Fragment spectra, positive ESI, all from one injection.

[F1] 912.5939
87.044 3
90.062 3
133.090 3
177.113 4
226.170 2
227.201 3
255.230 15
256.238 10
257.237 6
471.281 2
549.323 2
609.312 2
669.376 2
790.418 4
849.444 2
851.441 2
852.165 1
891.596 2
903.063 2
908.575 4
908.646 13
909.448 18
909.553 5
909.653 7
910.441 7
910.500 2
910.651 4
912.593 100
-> Ion formula probably C49H87NO12P+. This scan alone may not settle the call. Observed at 6.8 min.

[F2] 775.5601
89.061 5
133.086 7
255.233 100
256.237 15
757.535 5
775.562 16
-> Ion formula probably C39H81O14+. What was isolated is the M+2 isotope of that ion. Observed at 6.8 min.

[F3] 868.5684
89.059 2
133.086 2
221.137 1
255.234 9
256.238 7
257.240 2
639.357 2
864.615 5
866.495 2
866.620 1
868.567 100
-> Low-mass fragments fit 89.059 C4H9O2+. Often a marker: 89.059 (polyethylene glycol unit); isomers are possible. No confident formula. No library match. Observed at 6.8 min.

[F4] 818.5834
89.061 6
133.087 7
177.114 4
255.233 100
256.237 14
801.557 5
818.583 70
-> Ion formula probably C40H84NO15+. This scan alone may not settle the call. Observed at 6.8 min.

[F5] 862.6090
89.060 5 C4H9O2+
133.086 14
255.233 100 C16H31O2+
256.237 22
257.239 4
845.578 3
862.612 45 precursor
-> Likely CCCCCCCCCCCCCC(=O)OCCOCCOCCOCCOCCOCCOCCOCCOCCOCCOCCOCCOCCOCCO or a close isomer (C42H84O16, [M+NH4]+). Class: Fatty Acyls. Observed at 6.8 min.
Possible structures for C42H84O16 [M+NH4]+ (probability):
  0.78 CCCCCCCCCCCCCC(=O)OCCOCCOCCOCCOCCOCCOCCOCCOCCOCCOCCOCCOCCOCCO
  0.22 other

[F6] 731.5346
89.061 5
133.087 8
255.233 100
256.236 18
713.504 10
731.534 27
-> Ion formula probably C37H77O13+. What was isolated is the M+2 isotope of that ion. Observed at 6.8 min.

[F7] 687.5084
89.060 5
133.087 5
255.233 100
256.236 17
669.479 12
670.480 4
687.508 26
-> Ion formula probably C35H73O12+. What was isolated is the M+2 isotope of that ion. Observed at 6.9 min.

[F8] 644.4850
89.061 4
133.087 5
255.233 100 C16H31O2+
256.236 17
625.452 12
626.454 4
642.479 47
644.483 3
-> Ion formula probably C34H71KNO7+. Another ion of the same compound would help confirm this. Observed at 6.9 min.

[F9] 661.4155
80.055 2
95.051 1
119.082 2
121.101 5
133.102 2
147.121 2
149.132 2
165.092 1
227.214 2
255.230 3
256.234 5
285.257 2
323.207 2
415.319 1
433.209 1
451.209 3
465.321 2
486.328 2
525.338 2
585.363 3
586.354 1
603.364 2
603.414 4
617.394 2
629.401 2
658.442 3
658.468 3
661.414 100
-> Composition C32H62NaO12+; not identified further. This scan alone may not settle the call. Observed at 6.9 min.

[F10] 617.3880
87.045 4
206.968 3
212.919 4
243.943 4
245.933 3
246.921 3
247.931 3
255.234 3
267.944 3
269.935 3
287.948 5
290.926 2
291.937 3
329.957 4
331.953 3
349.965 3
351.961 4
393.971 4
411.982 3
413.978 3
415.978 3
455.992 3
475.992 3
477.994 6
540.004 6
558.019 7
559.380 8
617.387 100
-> Ion formula probably C30H58NaO11+. This scan alone may not settle the call. Observed at 6.9 min.

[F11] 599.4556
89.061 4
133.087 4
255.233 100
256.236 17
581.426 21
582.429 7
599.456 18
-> Ion formula probably C31H65O10+. What was isolated is the M+2 isotope of that ion. Observed at 6.9 min.

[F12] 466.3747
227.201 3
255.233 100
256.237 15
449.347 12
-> Ion formula probably C24H52NO7+. This scan alone may not settle the call. Observed at 6.9 min.

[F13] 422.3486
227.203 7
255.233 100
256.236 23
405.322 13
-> Composition C22H48NO6+; not identified further. Much of the strong signal is not assigned to this ion. Observed at 7.0 min.

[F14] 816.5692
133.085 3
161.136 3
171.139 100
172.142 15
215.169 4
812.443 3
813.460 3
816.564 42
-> Composition C40H82NO15+; not identified further. This scan alone may not settle the call. Observed at 7.0 min.

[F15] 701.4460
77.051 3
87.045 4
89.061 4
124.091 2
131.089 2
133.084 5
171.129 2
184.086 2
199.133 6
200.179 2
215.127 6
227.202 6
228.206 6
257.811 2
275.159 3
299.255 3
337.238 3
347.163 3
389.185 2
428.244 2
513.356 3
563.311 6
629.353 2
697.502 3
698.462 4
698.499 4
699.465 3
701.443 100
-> Ion formula probably C35H66NaO12+. Another ion of the same compound would help confirm this. Observed at 7.0 min.

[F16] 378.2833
89.059 8 C4H9O2+
93.073 8
109.101 7 C8H13+
159.111 4
165.165 7
221.158 6
227.203 34
228.205 5
254.862 5
255.231 100 C16H31O2+ loss of C3H9NO4
256.236 12
279.749 4
299.185 6
336.194 4
357.005 5
359.342 5
362.121 5
-> Ion C19H40NO6+, likely [M+NH4]+ of C19H36O6; structure open. This scan alone may not settle the call. Observed at 7.0 min.
Possible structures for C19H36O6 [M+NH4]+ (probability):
  0.27 3-[2-(2-dodecanoyloxyethoxy)ethoxy]propanoic acid, CCCCCCCCCCCC(=O)OCCOCCOCCC(=O)O
  0.11 2-[2-(2-methoxy-2-oxoethoxy)ethoxy]ethyl dodecanoate, CCCCCCCCCCCC(=O)OCCOCCOCC(=O)OC
  0.62 other

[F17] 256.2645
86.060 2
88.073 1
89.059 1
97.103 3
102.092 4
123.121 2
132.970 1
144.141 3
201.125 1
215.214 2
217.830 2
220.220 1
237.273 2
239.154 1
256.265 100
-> Composition C16H34NO+; not identified further. This scan alone may not settle the call. Observed at 7.1 min.

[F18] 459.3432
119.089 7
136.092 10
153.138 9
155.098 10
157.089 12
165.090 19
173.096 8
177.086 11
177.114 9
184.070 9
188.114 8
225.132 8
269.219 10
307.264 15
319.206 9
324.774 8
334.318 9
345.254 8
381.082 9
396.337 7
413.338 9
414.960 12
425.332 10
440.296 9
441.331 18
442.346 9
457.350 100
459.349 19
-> Ion formula probably C29H47O4+. This scan alone may not settle the call. Much of the strong signal is not assigned to this ion. Observed at 7.3 min.

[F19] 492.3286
80.054 4
85.102 4
87.935 11
89.060 14
99.079 5
102.072 9
107.071 4 C4H11O3+
123.119 7
133.087 14
151.145 4
163.145 5
171.064 4 C8H11O4+
171.138 12 C10H19O2+
174.843 6
177.110 7
178.117 6
199.101 4
239.238 6
255.201 4
283.264 100 C18H35O2+
283.303 6
284.267 20
285.269 6
377.238 4
385.218 4
433.276 5
438.232 4
489.327 9
-> Ion formula probably C28H46NO6+. This scan alone may not settle the call. Observed at 7.4 min.

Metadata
Species: Homo sapiens
Mass spectrometer: maXis
Study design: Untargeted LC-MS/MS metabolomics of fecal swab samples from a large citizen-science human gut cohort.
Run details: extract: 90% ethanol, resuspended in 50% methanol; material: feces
Dataset: AmericanGut3K dataset
Repository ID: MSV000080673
